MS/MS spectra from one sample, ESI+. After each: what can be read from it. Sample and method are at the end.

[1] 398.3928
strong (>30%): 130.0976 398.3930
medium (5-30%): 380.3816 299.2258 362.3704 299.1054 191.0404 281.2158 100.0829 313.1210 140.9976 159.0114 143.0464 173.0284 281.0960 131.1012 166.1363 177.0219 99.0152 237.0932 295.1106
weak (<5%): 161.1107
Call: Neutral losses: H2O to 380.3816, 2 H2O to 362.3704. By mass alone: 130.0976 C5H12N3O+. No confident formula. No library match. It comes off at 4.2 min.

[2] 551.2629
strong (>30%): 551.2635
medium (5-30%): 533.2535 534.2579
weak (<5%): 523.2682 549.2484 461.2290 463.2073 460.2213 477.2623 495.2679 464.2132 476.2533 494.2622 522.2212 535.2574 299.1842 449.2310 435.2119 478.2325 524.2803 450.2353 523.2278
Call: Neutral losses: CO to 523.2682, C2H2O3 to 477.2623. No confident formula. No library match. It comes off at 4.3 min.

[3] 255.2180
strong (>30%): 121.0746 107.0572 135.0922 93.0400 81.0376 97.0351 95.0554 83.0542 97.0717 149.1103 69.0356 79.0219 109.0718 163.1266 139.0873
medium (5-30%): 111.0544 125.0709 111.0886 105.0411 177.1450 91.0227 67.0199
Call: By mass alone: 125.0709 C6H9N2O+. No confident formula. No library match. It comes off at 4.3 min.

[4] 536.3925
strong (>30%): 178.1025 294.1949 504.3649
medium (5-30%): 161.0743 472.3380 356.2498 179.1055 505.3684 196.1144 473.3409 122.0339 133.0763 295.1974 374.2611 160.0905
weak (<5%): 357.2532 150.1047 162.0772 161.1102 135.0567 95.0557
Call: Neutral losses: CH4O to 504.3649. By mass alone: 133.0763 C8H9N2+. No confident formula. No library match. It comes off at 4.3 min.

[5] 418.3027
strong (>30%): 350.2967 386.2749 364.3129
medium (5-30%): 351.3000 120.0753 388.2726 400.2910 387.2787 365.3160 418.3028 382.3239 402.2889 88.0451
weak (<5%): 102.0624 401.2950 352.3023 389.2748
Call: Neutral losses: H2O to 400.2910, CH4O to 386.2749. No confident formula. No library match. It comes off at 4.5 min.

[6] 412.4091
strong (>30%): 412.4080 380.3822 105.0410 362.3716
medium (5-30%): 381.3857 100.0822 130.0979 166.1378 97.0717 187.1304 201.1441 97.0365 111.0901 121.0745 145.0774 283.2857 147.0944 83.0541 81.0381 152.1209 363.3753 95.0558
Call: Neutral losses: CH4O to 380.3822. By mass alone: 130.0979 C5H12N3O+. No confident formula. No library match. It comes off at 4.8 min.

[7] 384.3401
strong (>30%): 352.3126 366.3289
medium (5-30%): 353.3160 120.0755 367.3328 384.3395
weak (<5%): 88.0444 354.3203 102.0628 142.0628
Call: Neutral losses: H2O to 366.3289, CH4O to 352.3126. No confident formula. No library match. It comes off at 5.0 min.

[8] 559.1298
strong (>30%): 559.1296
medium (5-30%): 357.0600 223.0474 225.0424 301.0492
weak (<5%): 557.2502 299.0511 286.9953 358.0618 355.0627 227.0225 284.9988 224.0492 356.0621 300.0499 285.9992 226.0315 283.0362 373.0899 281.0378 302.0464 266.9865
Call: Best ion formula, uncertain: C26H25ClN6NaO3S+. A better scan would help confirm this. It comes off at 5.1 min.
Candidates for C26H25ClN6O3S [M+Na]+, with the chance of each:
0.08 N#CCCN(C1CCCC1)S(=O)(=O)c1ccc(Nc2ncc3c(n2)-c2ccc(Cl)cc2NC(=O)C3)cc1
0.03 [C-]#[N+]CCN(C1CCCC1)S(=O)(=O)c1ccc(Nc2ncc3c(n2)-c2ccc(Cl)cc2NC(=O)C3)cc1
0.89 none of these
Fragment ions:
m/z 559.1296 precursor
m/z 356.0621 C18H15ClN3OS+
m/z 285.9992 C11H6ClN3NaO3+
m/z 226.0315 C13H8NOS+

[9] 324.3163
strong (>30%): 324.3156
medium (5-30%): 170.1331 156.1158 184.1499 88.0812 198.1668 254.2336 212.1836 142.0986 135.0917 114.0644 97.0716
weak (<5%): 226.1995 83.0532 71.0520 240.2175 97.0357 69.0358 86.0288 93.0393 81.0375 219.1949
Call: No confident formula. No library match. It comes off at 5.2 min.

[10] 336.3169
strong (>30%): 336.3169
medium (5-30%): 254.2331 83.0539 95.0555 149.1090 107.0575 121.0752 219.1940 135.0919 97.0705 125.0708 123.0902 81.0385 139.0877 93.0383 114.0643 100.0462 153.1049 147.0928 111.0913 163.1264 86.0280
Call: By mass alone: 135.0919 C8H11N2+, 125.0708 C6H9N2O+, 111.0913 C6H11N2+. No confident formula. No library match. It comes off at 5.3 min.

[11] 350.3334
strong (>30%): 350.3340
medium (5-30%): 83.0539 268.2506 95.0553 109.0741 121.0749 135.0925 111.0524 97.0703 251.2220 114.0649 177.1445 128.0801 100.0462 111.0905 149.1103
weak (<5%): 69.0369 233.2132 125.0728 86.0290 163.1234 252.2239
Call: No confident formula. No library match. It comes off at 5.6 min.

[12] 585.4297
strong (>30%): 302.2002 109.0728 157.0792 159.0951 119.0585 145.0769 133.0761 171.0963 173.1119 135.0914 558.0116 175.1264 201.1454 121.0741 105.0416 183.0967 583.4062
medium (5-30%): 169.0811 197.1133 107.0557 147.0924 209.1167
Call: By mass alone: 135.0914 C8H11N2+, 133.0761 C8H9N2+. No confident formula. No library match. It comes off at 5.7 min.

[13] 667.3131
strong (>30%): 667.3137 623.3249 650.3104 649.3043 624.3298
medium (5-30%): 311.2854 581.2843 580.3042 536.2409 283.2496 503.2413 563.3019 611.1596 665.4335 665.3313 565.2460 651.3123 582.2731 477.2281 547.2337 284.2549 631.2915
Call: C38H43N4O7+; most likely C38H42N4O7 as [M+H]+. No structure assigned. It comes off at 5.7 min.
Fragment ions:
m/z 667.3137 precursor
m/z 650.3104 C38H42N4O6+•
m/z 649.3043 C38H41N4O6+ loss of H2O
m/z 631.2915 C38H39N4O5+ loss of 2 H2O
m/z 623.3249 C37H43N4O5+ loss of CO2
m/z 547.2337 C33H31N4O4+
m/z 536.2409 C29H34N3O7+
m/z 283.2496 C15H31N4O+

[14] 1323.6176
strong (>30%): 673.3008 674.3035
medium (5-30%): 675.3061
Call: Best ion formula, uncertain: C76H84N8NaO12+. Another ion of the same compound would help confirm this. Some main peaks are unassigned, so the spectrum may be mixed. It comes off at 5.9 min.

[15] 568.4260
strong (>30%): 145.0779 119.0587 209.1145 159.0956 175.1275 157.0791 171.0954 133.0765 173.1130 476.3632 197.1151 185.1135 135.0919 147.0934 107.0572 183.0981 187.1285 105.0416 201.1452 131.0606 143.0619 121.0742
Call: By mass alone: 135.0919 C8H11N2+, 133.0765 C8H9N2+, 131.0606 C8H7N2+. No confident formula. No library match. It comes off at 5.9 min.

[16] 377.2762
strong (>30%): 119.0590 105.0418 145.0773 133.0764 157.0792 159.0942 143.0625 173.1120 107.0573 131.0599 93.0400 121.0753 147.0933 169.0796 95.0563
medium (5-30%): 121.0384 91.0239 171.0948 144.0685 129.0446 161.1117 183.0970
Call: By mass alone: 133.0764 C8H9N2+, 131.0599 C8H7N2+, 129.0446 C8H5N2+. No confident formula. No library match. It comes off at 6.2 min.

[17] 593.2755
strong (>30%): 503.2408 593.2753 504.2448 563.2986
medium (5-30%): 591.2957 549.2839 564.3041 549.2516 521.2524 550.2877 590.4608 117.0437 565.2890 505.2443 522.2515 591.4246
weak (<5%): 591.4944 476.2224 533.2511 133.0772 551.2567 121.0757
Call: Best ion formula, uncertain: C35H37N4O5+. A better scan would help confirm this. It comes off at 6.2 min.

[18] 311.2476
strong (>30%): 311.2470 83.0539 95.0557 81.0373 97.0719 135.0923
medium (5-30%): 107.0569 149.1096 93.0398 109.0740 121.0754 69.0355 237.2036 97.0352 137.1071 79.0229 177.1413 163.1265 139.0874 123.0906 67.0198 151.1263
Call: By mass alone: 137.1071 C8H13N2+, 135.0923 C8H11N2+, 121.0754 C7H9N2+. No confident formula. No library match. It comes off at 6.3 min.

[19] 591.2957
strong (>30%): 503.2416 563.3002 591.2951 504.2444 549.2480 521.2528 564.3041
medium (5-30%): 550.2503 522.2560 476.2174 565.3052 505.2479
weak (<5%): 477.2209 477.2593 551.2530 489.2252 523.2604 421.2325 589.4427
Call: Neutral losses: CO to 563.3002, C3H6 to 549.2480. No confident formula. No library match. It comes off at 6.3 min.

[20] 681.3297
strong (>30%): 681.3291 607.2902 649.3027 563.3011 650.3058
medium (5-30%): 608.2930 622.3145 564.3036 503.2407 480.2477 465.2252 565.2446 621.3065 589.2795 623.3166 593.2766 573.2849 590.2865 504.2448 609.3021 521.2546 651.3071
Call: Neutral losses: CH4O to 649.3027, C2H4O2 to 621.3065. No confident formula. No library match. It comes off at 6.3 min.

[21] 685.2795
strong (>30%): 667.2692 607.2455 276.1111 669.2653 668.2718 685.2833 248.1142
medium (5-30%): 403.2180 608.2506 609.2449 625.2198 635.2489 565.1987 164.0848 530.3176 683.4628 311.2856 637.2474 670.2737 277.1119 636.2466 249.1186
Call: Neutral losses: H2O to 667.2692. No confident formula. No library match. It comes off at 6.5 min.

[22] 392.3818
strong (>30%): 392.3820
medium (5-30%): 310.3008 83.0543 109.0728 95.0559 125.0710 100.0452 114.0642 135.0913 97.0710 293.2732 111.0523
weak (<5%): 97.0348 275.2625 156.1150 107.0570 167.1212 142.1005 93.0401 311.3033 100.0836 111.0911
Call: By mass alone: 135.0913 C8H11N2+, 125.0710 C6H9N2O+, 111.0911 C6H11N2+. No confident formula. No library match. It comes off at 6.5 min.

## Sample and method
Species: Moorena bouillonii
MS platform: impact HD
Extract: dichloromethane-methanol (2:1)
Setting: Guam
Material: cyanobacterial biomass
Shrimp association: shrimp
Latitude and longitude as deposited: 13.44 N, 144.64 E
Title: Moorena bouillonii extracts
